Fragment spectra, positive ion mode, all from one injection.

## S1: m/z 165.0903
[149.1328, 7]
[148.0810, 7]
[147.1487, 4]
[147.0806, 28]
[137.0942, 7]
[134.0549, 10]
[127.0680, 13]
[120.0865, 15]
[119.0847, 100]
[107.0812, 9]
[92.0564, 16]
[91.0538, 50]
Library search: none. Candidate ion formulas, none certain: C10H13O2+, score 0.93. Under C10H13O2+: main product ions: 147.0806 C10H11O+, 119.0847 C9H11+, 91.0538 C7H7+. Neutral losses: H2O to 147.0806, CH2O2 to 119.0847. Observed at 5.6 min.

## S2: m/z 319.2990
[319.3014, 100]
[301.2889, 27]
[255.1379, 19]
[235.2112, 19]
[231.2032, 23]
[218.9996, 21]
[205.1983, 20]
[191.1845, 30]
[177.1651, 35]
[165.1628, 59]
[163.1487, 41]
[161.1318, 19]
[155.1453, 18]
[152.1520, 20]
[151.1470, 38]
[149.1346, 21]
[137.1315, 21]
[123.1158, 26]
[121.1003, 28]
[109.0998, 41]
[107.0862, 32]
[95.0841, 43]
Composition C22H39O+; not identified further. Observed at 5.5 min.

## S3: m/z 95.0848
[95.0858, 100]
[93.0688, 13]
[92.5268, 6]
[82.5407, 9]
Composition C7H11+; not identified further. This scan alone may not settle the call. Observed at 5.5 min.

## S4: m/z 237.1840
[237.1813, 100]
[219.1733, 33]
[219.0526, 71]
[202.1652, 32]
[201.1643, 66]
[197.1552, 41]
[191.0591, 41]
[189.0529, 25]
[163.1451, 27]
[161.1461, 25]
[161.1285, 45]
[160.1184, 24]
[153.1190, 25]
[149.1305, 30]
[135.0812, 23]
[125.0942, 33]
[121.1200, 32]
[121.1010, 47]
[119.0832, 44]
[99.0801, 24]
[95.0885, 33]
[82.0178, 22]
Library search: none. No formula scored well. Neutral losses: H2O to 219.1733. Small ions: 135.0812 C9H11O+, 121.1010 C9H13+. Observed at 5.3 min.

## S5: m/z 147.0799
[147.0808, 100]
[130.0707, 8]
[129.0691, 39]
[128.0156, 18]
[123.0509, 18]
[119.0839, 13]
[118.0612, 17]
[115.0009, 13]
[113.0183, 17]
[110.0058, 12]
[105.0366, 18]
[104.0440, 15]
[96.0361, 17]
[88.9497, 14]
Tentative composition C10H11O+. Observed at 5.2 min.

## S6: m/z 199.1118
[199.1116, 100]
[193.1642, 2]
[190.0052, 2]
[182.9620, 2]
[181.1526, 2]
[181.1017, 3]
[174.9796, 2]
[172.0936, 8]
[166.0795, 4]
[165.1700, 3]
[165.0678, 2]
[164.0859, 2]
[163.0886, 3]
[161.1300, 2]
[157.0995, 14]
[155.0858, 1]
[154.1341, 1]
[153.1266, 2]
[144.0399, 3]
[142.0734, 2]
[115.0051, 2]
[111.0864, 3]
Tentative composition C14H15O+. Observed at 5.6 min.

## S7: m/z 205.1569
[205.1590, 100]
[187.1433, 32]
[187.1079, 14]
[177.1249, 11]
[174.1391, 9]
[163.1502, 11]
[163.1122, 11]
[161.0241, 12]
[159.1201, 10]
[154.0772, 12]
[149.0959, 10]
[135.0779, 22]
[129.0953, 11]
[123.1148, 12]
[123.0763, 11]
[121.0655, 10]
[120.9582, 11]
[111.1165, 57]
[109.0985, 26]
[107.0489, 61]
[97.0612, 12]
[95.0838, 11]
Tentative composition C14H21O+. This scan alone may not settle the call. Observed at 5.3 min.

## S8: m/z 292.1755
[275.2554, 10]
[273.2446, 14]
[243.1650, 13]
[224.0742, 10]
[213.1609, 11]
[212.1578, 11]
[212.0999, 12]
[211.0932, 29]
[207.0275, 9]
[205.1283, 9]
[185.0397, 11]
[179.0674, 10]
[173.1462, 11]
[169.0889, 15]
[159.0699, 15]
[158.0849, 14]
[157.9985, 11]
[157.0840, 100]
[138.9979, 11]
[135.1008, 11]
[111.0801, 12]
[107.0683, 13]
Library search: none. No formula scored well. Small ions: 135.1008 C6H15O3+. Observed at 5.3 min.

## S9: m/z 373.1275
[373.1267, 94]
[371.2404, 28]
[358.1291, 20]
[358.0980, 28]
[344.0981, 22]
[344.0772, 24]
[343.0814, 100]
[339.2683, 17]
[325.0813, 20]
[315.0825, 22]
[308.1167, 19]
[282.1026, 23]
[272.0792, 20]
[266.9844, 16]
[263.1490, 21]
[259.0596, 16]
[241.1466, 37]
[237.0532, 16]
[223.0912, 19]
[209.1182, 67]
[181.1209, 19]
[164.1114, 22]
Composition C20H21O7+; not identified further. This scan alone may not settle the call. Much of the strong signal is not assigned to this ion. Observed at 5.2 min.

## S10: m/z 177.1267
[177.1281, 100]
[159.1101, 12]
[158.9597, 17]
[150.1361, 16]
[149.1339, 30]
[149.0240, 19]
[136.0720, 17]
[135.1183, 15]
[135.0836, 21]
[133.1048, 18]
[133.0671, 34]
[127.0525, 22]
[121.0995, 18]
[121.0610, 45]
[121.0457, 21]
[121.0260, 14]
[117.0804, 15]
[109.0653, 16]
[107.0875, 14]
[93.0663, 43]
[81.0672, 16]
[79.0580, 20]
Tentative composition C12H17O+. Much of the strong signal is not assigned to this ion. Observed at 5.4 min.

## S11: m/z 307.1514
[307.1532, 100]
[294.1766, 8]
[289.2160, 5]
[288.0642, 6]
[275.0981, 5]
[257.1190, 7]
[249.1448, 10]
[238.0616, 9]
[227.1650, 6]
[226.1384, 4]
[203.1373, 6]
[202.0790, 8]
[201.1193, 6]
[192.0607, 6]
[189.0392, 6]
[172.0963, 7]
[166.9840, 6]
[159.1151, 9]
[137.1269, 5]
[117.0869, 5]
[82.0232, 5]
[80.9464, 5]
Tentative composition C15H24NaO5+. Observed at 5.4 min.

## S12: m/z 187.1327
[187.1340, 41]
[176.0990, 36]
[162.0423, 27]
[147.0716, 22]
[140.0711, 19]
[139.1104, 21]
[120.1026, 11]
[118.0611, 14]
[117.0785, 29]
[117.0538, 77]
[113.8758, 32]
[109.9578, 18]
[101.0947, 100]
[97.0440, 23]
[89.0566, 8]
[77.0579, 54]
Tentative composition C10H19O3+. This ion alone may not settle the call. Observed at 5.3 min.

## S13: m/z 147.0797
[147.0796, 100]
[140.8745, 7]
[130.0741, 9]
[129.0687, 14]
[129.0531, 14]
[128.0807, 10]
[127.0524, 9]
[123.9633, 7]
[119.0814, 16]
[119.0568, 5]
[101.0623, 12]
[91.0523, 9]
Tentative composition C10H11O+. Observed at 5.6 min.

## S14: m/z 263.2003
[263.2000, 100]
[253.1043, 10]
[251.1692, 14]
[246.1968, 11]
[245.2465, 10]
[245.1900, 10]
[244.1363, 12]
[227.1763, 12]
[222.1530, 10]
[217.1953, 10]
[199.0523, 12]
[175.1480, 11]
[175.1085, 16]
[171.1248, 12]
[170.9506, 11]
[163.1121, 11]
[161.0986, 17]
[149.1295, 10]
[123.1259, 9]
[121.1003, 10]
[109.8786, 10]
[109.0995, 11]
Tentative composition C17H27O2+. Observed at 5.5 min.

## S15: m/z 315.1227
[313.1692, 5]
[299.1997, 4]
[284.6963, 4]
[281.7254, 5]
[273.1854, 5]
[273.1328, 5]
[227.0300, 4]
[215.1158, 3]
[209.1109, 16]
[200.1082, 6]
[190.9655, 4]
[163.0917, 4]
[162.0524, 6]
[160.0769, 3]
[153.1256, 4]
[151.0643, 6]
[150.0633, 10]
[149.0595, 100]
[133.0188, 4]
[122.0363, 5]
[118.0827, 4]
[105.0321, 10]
[M+H]+ of C18H18O5; a weak lead is Diethylene glycol dibenzoate, O=C(OCCOCCOC(=O)c1ccccc1)c1ccccc1 or something close to it. Observed at 5.6 min.
Peak assignments: 105.0321 = C7H5O+ | 149.0595 = C9H9O2+
Structure candidates for C18H18O5 [M+H]+, most likely first: Diethylene glycol dibenzoate, O=C(OCCOCCOC(=O)c1ccccc1)c1ccccc1: 0.43 | none of these: 0.57

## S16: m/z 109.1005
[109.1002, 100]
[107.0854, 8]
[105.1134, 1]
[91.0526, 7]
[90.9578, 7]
Tentative composition C8H13+. Possibly formed in the source. Observed at 5.5 min.

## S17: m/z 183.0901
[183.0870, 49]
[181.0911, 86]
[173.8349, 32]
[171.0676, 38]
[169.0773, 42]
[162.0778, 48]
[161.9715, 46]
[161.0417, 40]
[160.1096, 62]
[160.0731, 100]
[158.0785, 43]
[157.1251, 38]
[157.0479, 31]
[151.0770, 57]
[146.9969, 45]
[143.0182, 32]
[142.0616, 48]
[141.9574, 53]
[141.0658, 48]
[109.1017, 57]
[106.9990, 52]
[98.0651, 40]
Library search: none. No formula scored well. Small ions: 109.1017 C8H13+. Observed at 5.6 min.

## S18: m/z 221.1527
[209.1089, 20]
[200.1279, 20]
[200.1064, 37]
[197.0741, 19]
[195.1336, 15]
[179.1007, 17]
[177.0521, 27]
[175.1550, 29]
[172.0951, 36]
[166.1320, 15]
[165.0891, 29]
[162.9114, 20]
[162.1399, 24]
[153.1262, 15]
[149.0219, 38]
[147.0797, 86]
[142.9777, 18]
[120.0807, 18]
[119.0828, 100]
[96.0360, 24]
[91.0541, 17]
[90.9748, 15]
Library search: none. No formula scored well. Neutral losses: C4H8 to 165.0891. Small ions: 91.0541 C7H7+. Possible markers: 91.0541 (benzyl or tropylium). Observed at 5.6 min.

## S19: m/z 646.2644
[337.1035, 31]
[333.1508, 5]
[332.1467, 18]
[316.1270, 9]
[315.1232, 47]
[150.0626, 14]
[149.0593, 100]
Tentatively Diethylene glycol dibenzoate, O=C(OCCOCCOC(=O)c1ccccc1)c1ccccc1 (C18H18O5, [2M+NH4]+). This ion alone may not settle the call. Observed at 5.6 min.
Peak assignments: 149.0593 = C9H9O2+ | 315.1232 = C18H19O5+

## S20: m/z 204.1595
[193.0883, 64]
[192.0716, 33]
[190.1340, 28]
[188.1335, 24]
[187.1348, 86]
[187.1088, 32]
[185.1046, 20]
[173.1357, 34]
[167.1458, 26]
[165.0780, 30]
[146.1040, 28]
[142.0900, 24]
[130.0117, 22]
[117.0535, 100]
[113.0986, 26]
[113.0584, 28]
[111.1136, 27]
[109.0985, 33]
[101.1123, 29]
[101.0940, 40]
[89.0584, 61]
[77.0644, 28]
Composition C10H22NO3+; not identified further. Much of the strong signal is not assigned to this ion. Observed at 5.3 min.

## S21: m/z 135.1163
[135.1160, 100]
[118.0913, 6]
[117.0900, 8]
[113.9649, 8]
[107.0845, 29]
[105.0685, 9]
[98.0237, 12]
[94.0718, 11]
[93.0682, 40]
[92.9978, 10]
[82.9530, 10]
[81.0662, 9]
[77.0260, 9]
Tentative composition C10H15+. Observed at 5.4 min.

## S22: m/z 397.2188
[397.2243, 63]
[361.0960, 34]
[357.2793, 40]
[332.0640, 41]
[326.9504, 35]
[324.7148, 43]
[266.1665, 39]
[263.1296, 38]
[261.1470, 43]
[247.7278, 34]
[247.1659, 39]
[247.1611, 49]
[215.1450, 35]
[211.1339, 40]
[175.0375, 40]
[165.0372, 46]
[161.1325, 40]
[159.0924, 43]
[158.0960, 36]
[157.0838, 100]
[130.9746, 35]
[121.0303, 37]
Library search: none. No formula scored well. Small ions: 161.1325 C12H17+. Observed at 5.2 min.

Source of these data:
Organism listed for the study: Homo sapiens
Mass spectrometer: maXis
Preparation in this study: Products extracted in 50:50 ethanol/water, dried, resuspended with internal standards (fluconazole, amitriptyline); UPLC C18 column, maXis Q-TOF, positive ESI, data-dependent MS/MS, m/z 80-2000.
Method: UPLC-Q-TOF maXis positive mode
Material: personal beauty product
Project: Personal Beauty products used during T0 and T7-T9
